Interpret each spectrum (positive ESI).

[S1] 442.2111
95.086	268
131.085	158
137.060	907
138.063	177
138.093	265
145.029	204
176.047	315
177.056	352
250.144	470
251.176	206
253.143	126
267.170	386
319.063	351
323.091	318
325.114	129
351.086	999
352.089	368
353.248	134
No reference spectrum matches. No confident formula. Small ions: 138.093 C8H12NO+, 95.086 C7H11+. RT 4.7 min.

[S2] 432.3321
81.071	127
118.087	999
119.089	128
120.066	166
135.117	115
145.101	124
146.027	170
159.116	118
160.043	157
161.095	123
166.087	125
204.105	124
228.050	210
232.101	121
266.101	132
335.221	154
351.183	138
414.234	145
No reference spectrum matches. No confident formula. Small ions: 135.117 C10H15+, 120.066 C4H10NO3+, 118.087 C5H12NO2+, 81.071 C6H9+. RT 4.5 min.

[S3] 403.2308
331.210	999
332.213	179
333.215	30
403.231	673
Ion C18H36NaO8+, likely [M+Na]+ of C18H36O8; structure open. Estimated probability 0.85. RT 4.3 min.
Ranked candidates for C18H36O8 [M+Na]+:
CC(O)COC(C)COC(C)COC(C)COC(C)COCCC(=O)O (30%)
CCC(C)COCCOCCOCCOCCOCCOCCC(=O)O (12%)
CC(O)COC(C)COC(C)COC(C)COC(C)COC(C)C(=O)O (in silico) (3%)
something else (55%)

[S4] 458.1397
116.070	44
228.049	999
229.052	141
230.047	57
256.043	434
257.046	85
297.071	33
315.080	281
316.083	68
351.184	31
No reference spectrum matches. Tentative formulas, best first: C22H24N3O6S+, score 0.09. RT 4.6 min.

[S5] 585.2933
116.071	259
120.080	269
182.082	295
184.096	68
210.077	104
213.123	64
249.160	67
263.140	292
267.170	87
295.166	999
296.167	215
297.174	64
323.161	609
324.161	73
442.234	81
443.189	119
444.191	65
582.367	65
Assigned ions: 323.161 C16H23N2O5+, 295.166 C15H23N2O4+, 182.082 C9H12NO3+. Ion C30H41N4O8+, likely [M+H]+ of C30H40N4O8; structure open. Estimated probability 0.73. RT 4.6 min.

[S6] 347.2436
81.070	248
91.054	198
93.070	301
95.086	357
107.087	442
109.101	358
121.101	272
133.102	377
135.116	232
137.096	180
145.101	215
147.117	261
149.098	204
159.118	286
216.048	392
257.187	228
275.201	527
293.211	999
Ion C18H35O6+, likely [M+H]+ of C18H34O6; structure open. A better scan would help confirm this. Estimated probability 0.90. RT 4.7 min.
Ranked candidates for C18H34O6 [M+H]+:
Phloionic acid, O=C(O)CCCCCCCC(O)C(O)CCCCCCCC(=O)O (26%)
something else (74%)

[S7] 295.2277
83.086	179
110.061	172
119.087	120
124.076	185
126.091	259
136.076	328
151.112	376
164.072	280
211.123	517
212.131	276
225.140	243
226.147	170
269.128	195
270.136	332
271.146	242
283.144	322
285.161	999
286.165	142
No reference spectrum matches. No confident formula. Small ions: 119.087 C9H11+, 83.086 C6H11+. RT 4.3 min.

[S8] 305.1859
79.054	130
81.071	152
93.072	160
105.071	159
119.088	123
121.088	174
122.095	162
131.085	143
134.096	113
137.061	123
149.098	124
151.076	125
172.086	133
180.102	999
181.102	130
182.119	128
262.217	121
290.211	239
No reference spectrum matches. Tentative formulas, best first: C17H25N2O3+, score 0.41. Small ions: 131.085 C10H11+, 105.071 C8H9+, 81.071 C6H9+, 79.054 C6H7+. RT 4.4 min.

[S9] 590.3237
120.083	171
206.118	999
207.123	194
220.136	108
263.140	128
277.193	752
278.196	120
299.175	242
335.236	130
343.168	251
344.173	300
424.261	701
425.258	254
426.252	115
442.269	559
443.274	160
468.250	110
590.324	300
Fragment formulas: 277.193 C16H25N2O2+, 206.118 C12H16NO2+. Best ion formula, uncertain: C34H44N3O6+. Estimated probability 0.57. RT 4.4 min.
Ranked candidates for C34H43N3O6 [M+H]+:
O=C(CCc1ccc(O)cc1)NCCCCN(CCCNC(=O)CCc1ccc(O)cc1)C(=O)CCc1ccc(O)cc1 (in silico) (14%)
something else (86%)

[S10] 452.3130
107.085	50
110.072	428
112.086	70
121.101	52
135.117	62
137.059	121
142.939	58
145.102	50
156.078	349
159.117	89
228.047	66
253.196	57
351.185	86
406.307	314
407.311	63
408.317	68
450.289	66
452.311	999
Ion C24H42N3O5+, likely [M+H]+ of C24H41N3O5; structure open. A better scan would help confirm this. Estimated probability 0.73. RT 4.4 min.

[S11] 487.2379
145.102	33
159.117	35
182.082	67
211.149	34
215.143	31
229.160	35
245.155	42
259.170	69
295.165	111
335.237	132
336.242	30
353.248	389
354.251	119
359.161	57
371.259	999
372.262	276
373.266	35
Best ion formula, uncertain: C24H39O8S+. A better scan would help confirm this. RT 4.6 min.

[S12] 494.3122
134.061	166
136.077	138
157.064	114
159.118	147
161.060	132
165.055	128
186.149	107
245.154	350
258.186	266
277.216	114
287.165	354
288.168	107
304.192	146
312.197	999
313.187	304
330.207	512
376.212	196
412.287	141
Ion C27H44NO7+, likely [M+H]+ of C27H43NO7; structure open. A better scan would help confirm this. Estimated probability 0.81. RT 4.7 min.

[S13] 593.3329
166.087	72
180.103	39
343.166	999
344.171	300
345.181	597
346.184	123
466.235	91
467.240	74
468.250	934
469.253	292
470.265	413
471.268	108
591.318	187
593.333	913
Main product ions: 470.265 C26H36N3O5+, 468.250 C26H34N3O5+, 467.240 C28H35O6+, 345.181 C19H25N2O4+, 343.166 C19H23N2O4+, 166.087 C9H12NO2+. Ion C33H45N4O6+, likely [M+H]+ of C33H44N4O6; structure open. Class: Tetrapyrroles and derivatives. Estimated probability 0.86. RT 4.2 min.
Ranked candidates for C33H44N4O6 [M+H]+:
CCC1=C(C)C(=O)NC1CC1=NC(=Cc2[nH]c(CC3NC(=O)C(CC)C3C)c(C)c2CCC(=O)O)C(CCC(=O)O)=C1C (in silico) (12%)
CCC=C(C)C(Cc1[nH]c(C=C2N=C(CC3NC(=O)C(C)=C3CC)C(C)=C2CCC(=O)O)c(CCC(=O)O)c1C)NC=O (4%)
something else (84%)

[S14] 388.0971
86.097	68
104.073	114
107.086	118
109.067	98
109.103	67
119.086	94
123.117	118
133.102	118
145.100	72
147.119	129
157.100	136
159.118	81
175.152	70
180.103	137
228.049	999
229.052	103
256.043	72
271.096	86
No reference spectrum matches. No confident formula. Small ions: 159.118 C12H15+, 133.102 C10H13+, 123.117 C9H15+, 119.086 C9H11+, 109.103 C8H13+, 107.086 C8H11+, 86.097 C5H12N+. RT 4.3 min.

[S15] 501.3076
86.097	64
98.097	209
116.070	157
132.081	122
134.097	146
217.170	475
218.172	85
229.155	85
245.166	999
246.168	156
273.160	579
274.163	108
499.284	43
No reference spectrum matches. No confident formula. Small ions: 134.097 C9H12N+, 132.081 C9H10N+, 116.070 C5H10NO2+, 98.097 C6H12N+, 86.097 C5H12N+. RT 4.5 min.

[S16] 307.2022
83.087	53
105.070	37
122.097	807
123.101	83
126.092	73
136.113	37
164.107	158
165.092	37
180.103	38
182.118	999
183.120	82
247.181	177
Main product ions: 247.181 C15H23N2O+, 182.118 C10H16NO2+, 122.097 C8H12N+. Best ion formula, uncertain: C17H27N2O3+. Estimated probability 0.51. RT 4.5 min.

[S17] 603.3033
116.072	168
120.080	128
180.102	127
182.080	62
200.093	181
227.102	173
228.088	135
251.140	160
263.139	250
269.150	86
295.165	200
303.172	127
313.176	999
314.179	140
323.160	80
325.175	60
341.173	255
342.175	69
Ion C30H43N4O9+, likely [M+H]+ of C30H42N4O9; structure open. A better scan would help confirm this. Estimated probability 0.88. RT 4.5 min.

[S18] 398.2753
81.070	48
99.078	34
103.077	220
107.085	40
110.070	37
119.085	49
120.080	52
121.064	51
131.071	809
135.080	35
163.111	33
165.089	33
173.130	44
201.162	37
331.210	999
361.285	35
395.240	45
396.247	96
Ion C18H40NO8+, likely [M+NH4]+ of C18H36O8; structure open. This ion alone may not settle the call. Estimated probability 0.78. RT 4.4 min.

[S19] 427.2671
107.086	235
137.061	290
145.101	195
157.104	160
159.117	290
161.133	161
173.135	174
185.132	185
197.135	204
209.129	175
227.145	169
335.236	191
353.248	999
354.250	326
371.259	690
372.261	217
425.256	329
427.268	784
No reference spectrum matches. No confident formula. Small ions: 161.133 C12H17+, 159.117 C12H15+, 107.086 C8H11+. RT 4.7 min.

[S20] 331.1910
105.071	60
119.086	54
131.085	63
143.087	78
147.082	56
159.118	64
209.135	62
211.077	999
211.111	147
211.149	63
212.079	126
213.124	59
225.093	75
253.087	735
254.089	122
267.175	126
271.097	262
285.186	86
Best ion formula, uncertain: C20H27O4+. A better scan would help confirm this. Much of the strong signal is not assigned to this ion. RT 4.3 min.

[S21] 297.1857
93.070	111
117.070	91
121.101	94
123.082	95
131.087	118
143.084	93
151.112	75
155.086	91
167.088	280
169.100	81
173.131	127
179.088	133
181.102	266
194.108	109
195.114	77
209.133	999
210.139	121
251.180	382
Fragment formulas: 251.180 C19H23+, 209.133 C16H17+, 181.102 C14H13+, 173.131 C13H17+, 131.087 C10H11+, 93.070 C7H9+. [M+H]+ of C20H24O2; a weak lead is CC(C)c1ccc2c(c1)CCC1C3=C(CCC21C)C(=O)OC3 or something close to it. Estimated probability 0.52. RT 4.5 min.
Ranked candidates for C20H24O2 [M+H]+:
CC(C)c1ccc2c(c1)CCC1C3=C(CCC21C)C(=O)OC3 (44%)
something else (56%)

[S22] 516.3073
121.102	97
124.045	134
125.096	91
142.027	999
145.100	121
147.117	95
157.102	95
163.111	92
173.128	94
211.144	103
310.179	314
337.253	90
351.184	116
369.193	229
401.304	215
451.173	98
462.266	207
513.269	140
Main product ions: 310.179 C13H29NO5P+, 142.027 C2H9NO4P+. Best ion formula, uncertain: C26H47NO7P+. Estimated probability 0.55. RT 4.6 min.
Ranked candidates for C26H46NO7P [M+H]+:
N-(2-phosphonoethyl)cholamide, CC(CCC(=O)NCCP(=O)(O)O)C1CCC2C3C(O)CC4CC(O)CCC4(C)C3CC(O)C12C (10%)
AKML C, CC1CCCC=CCCCCCCCCC(O)CC=CC(OP(=O)(O)OCCN)CC=CC(=O)O1 (9%)
something else (81%)

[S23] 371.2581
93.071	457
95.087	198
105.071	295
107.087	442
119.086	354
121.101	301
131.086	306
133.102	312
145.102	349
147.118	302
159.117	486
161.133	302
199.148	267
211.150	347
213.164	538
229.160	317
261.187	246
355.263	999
Fragments: 213.164 C16H21+, 159.117 C12H15+, 93.071 C7H9+. Ion formula C24H35O3+; adduct and structure open. Estimated probability 1.00. RT 4.5 min.

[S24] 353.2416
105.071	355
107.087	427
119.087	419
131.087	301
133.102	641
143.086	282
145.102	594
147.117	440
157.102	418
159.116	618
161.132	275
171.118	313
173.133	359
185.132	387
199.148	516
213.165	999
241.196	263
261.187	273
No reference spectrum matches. Tentative formulas, best first: C19H33N2O4+, score 0.18. Small ions: 173.133 C13H17+, 147.117 C11H15+, 145.102 C11H13+, 133.102 C10H13+, 131.087 C10H11+, 119.087 C9H11+, 107.087 C8H11+, 105.071 C8H9+. RT 4.7 min.

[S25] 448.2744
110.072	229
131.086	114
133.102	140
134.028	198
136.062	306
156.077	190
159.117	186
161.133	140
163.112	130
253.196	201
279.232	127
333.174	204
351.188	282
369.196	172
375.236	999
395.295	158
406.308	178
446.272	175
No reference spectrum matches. No confident formula. Small ions: 161.133 C12H17+, 159.117 C12H15+, 133.102 C10H13+, 131.086 C10H11+. RT 4.5 min.

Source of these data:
Species: Mus musculus
Acquired on: maXis
Preparation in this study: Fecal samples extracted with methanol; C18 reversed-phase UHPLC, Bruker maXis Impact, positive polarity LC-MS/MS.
Extract: methanol
Material: feces
Method: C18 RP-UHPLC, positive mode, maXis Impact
Title: SEED Mouse Fecal
Tags: mouse, fecal, SEED
